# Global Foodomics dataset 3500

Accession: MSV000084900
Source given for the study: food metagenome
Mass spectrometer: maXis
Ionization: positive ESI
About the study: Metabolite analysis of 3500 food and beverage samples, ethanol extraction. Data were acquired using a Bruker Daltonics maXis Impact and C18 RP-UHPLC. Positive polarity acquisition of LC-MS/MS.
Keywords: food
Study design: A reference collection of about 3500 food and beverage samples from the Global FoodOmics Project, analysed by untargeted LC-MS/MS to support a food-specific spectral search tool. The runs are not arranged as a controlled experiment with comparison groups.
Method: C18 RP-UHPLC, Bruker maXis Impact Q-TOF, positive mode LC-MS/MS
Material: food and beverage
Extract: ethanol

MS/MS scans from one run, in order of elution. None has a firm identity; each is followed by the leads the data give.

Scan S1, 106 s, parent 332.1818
72.080:100[C4H10N+] 74.061:93[C3H8NO+] 84.044:226[C4H6NO+] 84.080:67[C5H10N+] 86.096:491[C5H12N+] 102.056:563[C4H8NO2+] 110.062:69 112.076:255[C6H10NO+] 115.087:77[C5H11N2O+] 116.072:177[C5H10NO2+] 128.108:451[C7H14NO+] 129.104:134 130.086:999[C6H12NO2+] 132.103:215[C6H14NO2+] 133.099:64 136.076:110[C8H10NO+] 140.071:73[C7H10NO2+] 141.063:71 155.083:323 156.105:94 157.097:118[C7H13N2O2+] 158.093:93[C6H12N3O2+] 159.079:79 173.092:729[C7H13N2O3+] 175.116:494 176.112:63 185.164:127[C10H21N2O+] 187.144:76[C9H19N2O2+] 194.120:69 197.130:173 215.138:150 226.124:106 233.147:111 243.134:130[C11H19N2O4+ (loss of C3H7NO2)] 272.161:122[C12H22N3O4+ (loss of C2H4O2)] 330.214:238
Interpretation: Ion formula probably C14H26N3O6+. (p = 0.89).
Possible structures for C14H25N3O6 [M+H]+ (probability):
- Glu-Ala-Leu, CC(C)CC(NC(=O)C(C)NC(=O)C(N)CCC(=O)O)C(=O)O, p=0.09
- Ile-Glu-Ala, CCC(C)C(N)C(=O)NC(CCC(=O)O)C(=O)NC(C)C(=O)O, p=0.08
- Ala-Glu-Ile, CCC(C)C(NC(=O)C(CCC(=O)O)NC(=O)C(C)N)C(=O)O, p=0.06
- other, p=0.77

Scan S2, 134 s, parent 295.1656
84.080:79[C5H10N+] 86.096:830[C5H12N+] 87.099:62 107.050:104[C7H7O+] 110.069:60 119.050:60[C8H7O+] 120.080:227[C8H10N+] 123.044:258[C7H7O2+] 127.085:59 136.076:999[C8H10NO+] 137.080:131 147.045:99 161.018:66 165.054:420[C9H9O3+] 166.058:59 166.088:128 173.036:79 182.081:172[C9H12NO3+] 193.045:54 228.183:97 237.075:61
Interpretation: [M+H]+ of C15H22N2O4; probably H-Leu-Tyr-OH, CC(C)CC(N)C(=O)NC(Cc1ccc(O)cc1)C(=O)O or a near isomer. Likely class: Carboxylic acids and derivatives. (p = 0.89).
Possible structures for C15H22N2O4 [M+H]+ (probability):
- H-Leu-Tyr-OH, CC(C)CC(N)C(=O)NC(Cc1ccc(O)cc1)C(=O)O, p=0.28
- Ile-Tyr, CCC(C)C(N)C(=O)NC(Cc1ccc(O)cc1)C(=O)O, p=0.09
- other, p=0.63

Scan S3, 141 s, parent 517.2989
86.096:394[C5H12N+] 126.057:57 129.066:124[C5H9N2O2+] 157.135:74 164.109:59 170.044:115[C7H8NO4+] 171.078:97 172.074:63 181.062:83 185.166:999 186.084:58 186.164:66 187.072:173 188.101:102 197.129:69[C10H17N2O2+] 198.092:58[C13H12NO+] 199.071:85[C8H11N2O4+] 202.107:58[C9H16NO4+] 203.102:138 204.098:319[C7H14N3O4+] 213.161:512 214.159:74[C15H20N+] 215.138:62 216.097:539[C8H14N3O4+] 217.082:139[C8H13N2O5+] 242.114:183[C10H16N3O4+] 270.107:61 285.117:92 287.139:130 288.121:306[C13H20O7+•] 289.123:80 296.199:113[C17H28O4+•] 305.148:172 306.142:95[C10H20N5O6+] 311.177:58 314.207:110[C15H28N3O4+]
Interpretation: C22H41N6O8+; most likely C22H40N6O8 as [M+H]+. No structure assigned. Likely class: Carboxylic acids and derivatives. (p = 0.96)

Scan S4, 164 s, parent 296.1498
133.028:229[C8H5O2+] 161.024:359[C9H5O3+] 162.027:30 165.054:33 175.038:20 178.025:25 193.049:402[C10H9O4+] 194.053:37 222.053:59 237.076:999[C12H13O5+ (loss of C3H9N)] 238.079:106
Interpretation: Tentatively COc1cc(C=CC(=O)OCC[N+](C)(C)C)cc(O)c1O (C15H22NO5, [M]+). Likely class: Cinnamic acids and derivatives. (p = 0.68).
Possible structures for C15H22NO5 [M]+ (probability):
- COc1cc(C=CC(=O)OCC[N+](C)(C)C)cc(O)c1O, p=0.68
- other, p=0.32

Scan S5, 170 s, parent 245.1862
69.070:70[C5H9+] 78.034:35 80.050:68[C5H6N+] 84.081:50[C5H10N+] 86.096:999[C5H12N+] 87.100:66 106.029:46[C6H4NO+] 107.052:26 110.071:75 119.036:152 120.084:43 124.040:985[C6H6NO2+] 124.087:34 125.043:126 132.109:27 136.062:67 137.047:50 140.082:27 148.062:566 149.065:73 160.063:190 161.066:50 162.073:32 176.117:32 185.081:84 187.085:36 199.029:26 202.110:93 220.119:122
Interpretation: [M+H]+ of C12H24N2O3; a weak lead is H-Leu-Ile-OH, CCC(C)C(NC(=O)C(N)CC(C)C)C(=O)O or something close to it. Likely class: Carboxylic acids and derivatives. (p = 0.52).
Possible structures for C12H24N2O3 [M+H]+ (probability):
- Leucylleucine, CC(C)CC(N)C(=O)NC(CC(C)C)C(=O)O, p=0.06
- H-Leu-Ile-OH, CCC(C)C(NC(=O)C(N)CC(C)C)C(=O)O, p=0.03
- Isoleucylisoleucine, CCC(C)C(N)C(=O)NC(C(=O)O)C(C)CC, p=0.03
- other, p=0.88

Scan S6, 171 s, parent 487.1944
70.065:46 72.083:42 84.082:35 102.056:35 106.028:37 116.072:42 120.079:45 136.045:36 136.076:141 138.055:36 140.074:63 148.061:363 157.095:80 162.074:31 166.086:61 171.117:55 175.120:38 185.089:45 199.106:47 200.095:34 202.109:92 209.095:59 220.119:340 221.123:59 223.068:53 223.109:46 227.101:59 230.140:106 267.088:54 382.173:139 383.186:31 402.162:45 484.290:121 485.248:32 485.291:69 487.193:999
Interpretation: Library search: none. No confident formula. Fragments with one fitting formula: 171.117 C13H15+, 138.055 C7H8NO2+, 136.076 C8H10NO+, 70.065 C4H8N+.

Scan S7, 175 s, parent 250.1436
91.054:30 119.049:149[C8H7O+] 147.044:999[C9H7O2+] 148.047:83 191.070:833[C11H11O3+ (loss of C3H9N)] 192.074:72
Interpretation: Tentatively 4-Coumaroylcholine, C[N+](C)(C)CCOC(=O)C=Cc1ccc(O)cc1 (C14H20NO3, [M]+). Likely class: Cinnamic acids and derivatives. (p = 0.61).
Possible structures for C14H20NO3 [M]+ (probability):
- 4-Coumaroylcholine, C[N+](C)(C)CCOC(=O)C=Cc1ccc(O)cc1, p=0.61
- other, p=0.39

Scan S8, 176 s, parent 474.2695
86.095:29 129.104:25 131.085:50[C10H11+] 135.081:23[C9H11O+] 145.102:42[C11H13+] 147.083:55 149.096:145[C10H13O+] 150.081:38 163.110:52 164.111:25 165.090:60[C10H13O2+] 167.107:74[C10H15O2+] 173.097:51[C12H13O+] 191.107:184[C12H15O2+] 192.123:88[C8H18NO4+] 197.129:24 209.118:45[C12H17O3+] 210.136:67 212.129:27[C11H18NO3+] 216.123:62[C10H18NO4+] 230.138:70[C11H20NO4+] 235.132:84[C14H19O3+] 251.091:194[C13H15O5+] 251.135:24 252.092:25 253.144:337[C14H21O4+] 254.146:69 269.141:54 277.193:31 292.141:24 298.167:78 316.178:139 372.188:28 392.218:23 472.210:27 474.269:999[precursor]
Interpretation: Ion formula probably C23H40NO9+. This spectrum alone may not be enough to confirm it. (p = 0.55)

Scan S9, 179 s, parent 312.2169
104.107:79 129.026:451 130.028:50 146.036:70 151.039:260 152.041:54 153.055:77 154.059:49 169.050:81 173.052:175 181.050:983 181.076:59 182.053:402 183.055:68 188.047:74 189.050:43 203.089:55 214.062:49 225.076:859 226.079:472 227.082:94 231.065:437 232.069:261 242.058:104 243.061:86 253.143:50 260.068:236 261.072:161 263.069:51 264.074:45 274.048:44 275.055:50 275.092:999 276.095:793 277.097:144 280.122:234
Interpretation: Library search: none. No confident formula. Fragments with one fitting formula: 169.050 C8H9O4+, 153.055 C8H9O3+, 104.107 C5H14NO+.

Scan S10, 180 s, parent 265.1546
70.065:32 72.081:491[C4H10N+] 73.083:21 84.080:24 86.097:43[C5H12N+] 103.055:57 107.049:47[C7H7O+] 110.069:30 117.033:24 120.081:999[C8H10N+] 121.083:76 123.044:93[C7H7O2+] 131.048:50 145.028:40[C9H5O2+] 149.059:40 166.086:213[C9H12NO2+ (loss of C5H9NO)] 177.055:62[C10H9O3+ (loss of C4H12N2)] 222.116:26
Interpretation: C14H21N2O3+; most likely C14H20N2O3 as [M+H]+. No structure assigned. Likely class: Carboxylic acids and derivatives. (p = 0.97).
Possible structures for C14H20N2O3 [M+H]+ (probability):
- Valylphenylalanine, CC(C)C(N)C(=O)NC(Cc1ccccc1)C(=O)O, p=0.10
- other, p=0.90

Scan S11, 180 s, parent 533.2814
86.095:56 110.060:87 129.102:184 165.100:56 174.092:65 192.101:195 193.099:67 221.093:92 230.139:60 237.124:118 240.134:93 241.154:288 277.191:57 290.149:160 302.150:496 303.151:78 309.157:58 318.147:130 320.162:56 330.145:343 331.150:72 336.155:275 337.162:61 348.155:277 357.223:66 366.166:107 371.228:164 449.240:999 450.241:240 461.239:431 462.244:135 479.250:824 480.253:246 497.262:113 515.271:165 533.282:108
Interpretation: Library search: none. No confident formula. Precursor loses H2O to 515.271, 3 H2O to 479.250, C6H10O5 to 371.228. Fragments with one fitting formula: 129.102 C6H13N2O+, 110.060 C6H8NO+.

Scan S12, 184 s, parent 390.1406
107.049:391[C7H7O+] 108.053:29 129.102:25 135.030:53[C5H3N4O+] 149.096:28 152.057:999[C5H6N5O+] 153.058:70 164.057:727[C6H6N5O+] 165.059:49 191.107:26 235.132:26 253.143:126 258.098:718[C12H12N5O2+] 259.102:85 312.217:234 313.220:23
Interpretation: Tentatively O=c1[nH]c(NCc2ccc(O)cc2)nc2c1ncn2C1OC(CO)C(O)C1O (C17H19N5O6, [M+H]+). (p = 0.68).
Possible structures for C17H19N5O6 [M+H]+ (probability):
- O=c1[nH]c(NCc2ccc(O)cc2)nc2c1ncn2C1OC(CO)C(O)C1O, p=0.68
- other, p=0.32

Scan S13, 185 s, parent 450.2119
151.039:150[C8H7O3+] 195.065:999[C10H11O4+] 196.069:124 391.140:37 450.209:31[precursor]
Interpretation: C23H32NO8+; most likely C23H32NO8 as [M]+. No structure assigned. Likely class: Benzene and substituted derivatives. (p = 0.85).
Possible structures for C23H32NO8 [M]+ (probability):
- COc1cc(C(O)C(CO)Oc2ccc(C(=O)OCC[N+](C)(C)C)cc2OC)ccc1O (in silico), p=0.20
- other, p=0.80

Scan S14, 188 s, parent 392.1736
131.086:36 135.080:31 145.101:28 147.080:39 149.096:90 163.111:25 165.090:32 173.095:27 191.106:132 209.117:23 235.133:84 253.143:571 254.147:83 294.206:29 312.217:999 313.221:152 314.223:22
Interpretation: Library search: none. Formula candidates: C17H30NO7S+ (score 0.23, explains 70%). Precursor loses SO3 to 312.217. Fragments with one fitting formula: 149.096 C10H13O+.

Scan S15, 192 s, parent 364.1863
70.065:654[C4H8N+] 71.068:38 74.060:96[C3H8NO+] 86.097:92[C5H12N+] 109.077:22 110.071:23 120.081:306[C8H10N+] 121.084:29 126.091:82[C7H12NO+] 136.076:45[C8H10NO+] 149.061:20 153.102:62[C8H13N2O+] 157.133:77[C8H17N2O+] 158.097:29 165.053:27 166.086:620[C9H12NO2+] 167.089:66 171.113:999[C8H15N2O2+] 172.116:68 181.097:85[C9H13N2O2+] 182.083:21 186.091:22 187.143:22 199.107:239[C9H15N2O3+] 200.111:23 203.117:50[C12H15N2O+] 217.118:33 221.128:117[C12H17N2O2+] 231.112:36 249.123:92[C13H17N2O3+] 267.134:471[C13H19N2O4+ (loss of C5H7NO)] 268.136:61 277.118:34 364.186:47[precursor]
Interpretation: [M+H]+ of C18H25N3O5; a weak lead is Pro-Thr-Phe, CC(O)C(NC(=O)C1CCCN1)C(=O)NC(Cc1ccccc1)C(=O)O or something close to it. (p = 0.51).
Possible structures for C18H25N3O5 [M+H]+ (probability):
- Pro-Thr-Phe, CC(O)C(NC(=O)C1CCCN1)C(=O)NC(Cc1ccccc1)C(=O)O, p=0.36
- other, p=0.64

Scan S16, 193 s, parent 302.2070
70.065:73[C4H8N+] 72.081:525[C4H10N+] 84.080:487[C5H10N+] 86.096:486[C5H12N+] 107.049:291[C7H7O+] 110.072:358[C5H8N3+] 120.080:149[C8H10N+] 122.017:118 129.102:366[C6H13N2O+] 132.101:103[C6H14NO2+] 136.075:142[C8H10NO+] 143.117:999[C7H15N2O+] 144.101:132[C7H14NO2+] 144.123:81 146.064:87 147.043:93 152.072:81 157.132:67 158.094:73 167.031:78 168.073:67 171.112:120[C8H15N2O2+] 175.121:67 181.050:124 185.103:75 195.091:198 196.092:108 197.126:120 198.130:74 225.073:95 228.127:86 231.064:67 231.172:73 234.125:91 261.077:136 275.092:74
Interpretation: C14H28N3O4+; most likely C14H27N3O4 as [M+H]+. No structure assigned. This scan alone may not settle the call. (p = 0.76)
